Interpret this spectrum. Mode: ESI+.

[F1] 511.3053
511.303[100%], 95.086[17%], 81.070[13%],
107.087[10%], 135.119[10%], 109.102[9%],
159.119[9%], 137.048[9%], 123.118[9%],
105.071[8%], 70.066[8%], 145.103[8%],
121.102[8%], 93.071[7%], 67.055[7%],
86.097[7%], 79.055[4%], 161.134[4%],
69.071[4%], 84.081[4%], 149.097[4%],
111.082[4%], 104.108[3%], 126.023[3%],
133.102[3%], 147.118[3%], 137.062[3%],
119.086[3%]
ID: Small ions: 149.097 C10H13O+, 121.102 C9H13+, 119.086 C9H11+, 111.082 C7H11O+, 109.102 C8H13+, 107.087 C8H11+, 105.071 C8H9+, 104.108 C5H14NO+, 95.086 C7H11+, 93.071 C7H9+, 86.097 C5H12N+, 84.081 C5H10N+, 81.070 C6H9+, 79.055 C6H7+, 70.066 C4H8N+, 69.071 C5H9+, 67.055 C5H7+. RT 274 s.

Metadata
Sample origin: Mus musculus
Instrument: Q-Exactive
Preparation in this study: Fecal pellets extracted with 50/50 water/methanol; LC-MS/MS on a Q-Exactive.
Sample: dose: 4 weeks; setting: On counter; genotype: LDLR knockout; cage: 11; extract: 50/50 water/methanol; medium: high-fat diet; time: collection 1; material: feces; treatment: room air control; latitude and longitude as deposited: 32.84 N, 117.26 W
Project: Mouse Fecal Metabolites
Accession: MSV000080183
